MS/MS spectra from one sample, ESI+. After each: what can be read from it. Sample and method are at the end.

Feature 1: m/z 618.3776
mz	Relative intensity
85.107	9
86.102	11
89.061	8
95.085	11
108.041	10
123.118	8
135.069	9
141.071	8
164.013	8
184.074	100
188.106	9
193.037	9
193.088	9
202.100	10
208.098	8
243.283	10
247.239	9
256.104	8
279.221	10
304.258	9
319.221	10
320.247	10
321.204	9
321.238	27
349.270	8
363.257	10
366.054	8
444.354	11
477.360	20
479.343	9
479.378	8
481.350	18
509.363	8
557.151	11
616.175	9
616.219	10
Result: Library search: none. No confident formula. Neutral losses: C2H8NO4P to 477.360. Fragments with one fitting formula: 123.118 C9H15+, 95.085 C7H11+. Retention 468 s.

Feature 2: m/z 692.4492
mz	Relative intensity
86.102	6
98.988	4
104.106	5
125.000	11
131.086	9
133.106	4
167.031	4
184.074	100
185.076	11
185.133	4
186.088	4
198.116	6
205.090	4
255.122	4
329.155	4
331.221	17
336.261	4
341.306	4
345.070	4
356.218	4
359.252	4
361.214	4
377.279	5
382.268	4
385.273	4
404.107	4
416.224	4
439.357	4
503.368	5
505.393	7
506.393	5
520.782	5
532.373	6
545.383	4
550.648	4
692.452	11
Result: Best ion formula, uncertain: C35H67NO10P+. Retention 493 s.
Peaks: m/z 125.000 C2H6O4P+; m/z 131.086 C10H11+; m/z 185.133 C14H17+; m/z 186.088 C5H17NO4P+; m/z 341.306 C21H41O3+; m/z 356.218 C15H35NO6P+; m/z 385.273 C18H42O6P+; m/z 692.452 precursor

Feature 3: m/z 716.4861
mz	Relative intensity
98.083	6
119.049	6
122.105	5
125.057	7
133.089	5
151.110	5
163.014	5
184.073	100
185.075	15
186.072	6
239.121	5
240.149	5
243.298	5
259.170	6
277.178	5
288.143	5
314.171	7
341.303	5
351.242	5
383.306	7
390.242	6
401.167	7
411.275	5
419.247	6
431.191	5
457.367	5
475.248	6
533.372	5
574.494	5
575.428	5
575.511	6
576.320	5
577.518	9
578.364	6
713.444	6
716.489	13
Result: Probably PS 32:1, C38H72NO10P, as [M+H-H2O]+. Retention 541 s.
Peaks: m/z 119.049 C8H7O+; m/z 259.170 C17H23O2+; m/z 277.178 C17H25O3+; m/z 288.143 C13H22NO6+; m/z 314.171 C12H29NO6P+; m/z 411.275 C23H39O6+; m/z 457.367 C30H49O3+; m/z 475.248 C23H40O8P+; m/z 575.428 C35H59O6+; m/z 577.518 C37H69O4+; m/z 716.489 precursor

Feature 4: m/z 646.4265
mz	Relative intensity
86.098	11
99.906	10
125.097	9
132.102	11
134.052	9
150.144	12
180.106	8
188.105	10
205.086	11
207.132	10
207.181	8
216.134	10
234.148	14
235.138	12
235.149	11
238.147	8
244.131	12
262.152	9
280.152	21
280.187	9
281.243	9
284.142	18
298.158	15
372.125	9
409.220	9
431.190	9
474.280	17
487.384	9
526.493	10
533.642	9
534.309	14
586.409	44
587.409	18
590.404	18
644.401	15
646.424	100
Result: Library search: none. No confident formula. Neutral losses: C2H4O2 to 586.409. Retention 589 s.

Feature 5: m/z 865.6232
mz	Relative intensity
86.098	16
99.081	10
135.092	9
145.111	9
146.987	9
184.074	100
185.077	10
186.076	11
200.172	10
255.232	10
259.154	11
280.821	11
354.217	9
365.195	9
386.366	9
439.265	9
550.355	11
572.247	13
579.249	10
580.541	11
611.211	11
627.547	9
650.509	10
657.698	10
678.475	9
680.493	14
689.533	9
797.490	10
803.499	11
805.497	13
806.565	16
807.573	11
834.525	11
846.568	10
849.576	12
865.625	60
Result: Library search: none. No confident formula. Fragments with one fitting formula: 135.092 C8H11N2+, 99.081 C6H11O+. Retention 598 s.

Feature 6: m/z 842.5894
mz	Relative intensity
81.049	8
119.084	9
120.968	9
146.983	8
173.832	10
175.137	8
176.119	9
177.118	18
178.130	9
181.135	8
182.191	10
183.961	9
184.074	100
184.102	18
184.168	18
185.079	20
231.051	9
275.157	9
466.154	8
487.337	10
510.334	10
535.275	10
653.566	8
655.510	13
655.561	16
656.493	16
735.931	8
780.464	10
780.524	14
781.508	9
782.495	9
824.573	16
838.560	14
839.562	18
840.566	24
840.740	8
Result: Likely formula C46H84NO10P ([M+H]+, ion C46H85NO10P+). Likely class: Glycerophospholipids. Retention 630 s.
Peaks: m/z 120.968 C2H2O4P+; m/z 182.191 C12H24N+; m/z 184.168 C11H22NO+; m/z 231.051 C9H11O7+; m/z 487.337 C23H52O8P+; m/z 510.334 C28H49NO5P+; m/z 655.510 C38H72O6P+

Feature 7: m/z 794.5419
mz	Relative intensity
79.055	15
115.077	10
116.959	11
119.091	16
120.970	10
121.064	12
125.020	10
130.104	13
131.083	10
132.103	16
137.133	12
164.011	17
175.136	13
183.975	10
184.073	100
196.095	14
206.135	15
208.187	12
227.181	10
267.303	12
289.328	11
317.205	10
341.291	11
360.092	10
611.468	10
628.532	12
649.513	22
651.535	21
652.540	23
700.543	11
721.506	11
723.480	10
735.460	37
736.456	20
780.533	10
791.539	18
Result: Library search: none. No confident formula. Fragments with one fitting formula: 137.133 C10H17+, 132.103 C6H14NO2+, 79.055 C6H7+. Retention 634 s.

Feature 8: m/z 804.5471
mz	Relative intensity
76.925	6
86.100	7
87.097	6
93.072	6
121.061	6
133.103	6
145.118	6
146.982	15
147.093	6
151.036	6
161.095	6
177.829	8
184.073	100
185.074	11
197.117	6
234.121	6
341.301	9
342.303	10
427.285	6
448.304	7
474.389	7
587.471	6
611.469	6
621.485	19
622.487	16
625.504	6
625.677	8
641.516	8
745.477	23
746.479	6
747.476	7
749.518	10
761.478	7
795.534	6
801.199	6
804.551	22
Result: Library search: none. No confident formula. Neutral losses: C3H9N to 745.477. Retention 644 s.

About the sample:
Species: Mus musculus
MS platform: maXis
Preparation in this study: Tissue and swab extracts in ethanol-water (9:1) or methanol-water (1:1) with sulfa drug internal standards; reverse phase C18 LC-MS, ESI positive, maXis impact HD QTOF.
Health: healthy
Genotype: specific pathogen free
Sex: female
Method: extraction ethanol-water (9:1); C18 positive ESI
Extract: ethanol-water (9:1)
Study: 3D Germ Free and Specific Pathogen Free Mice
Keywords: mouse
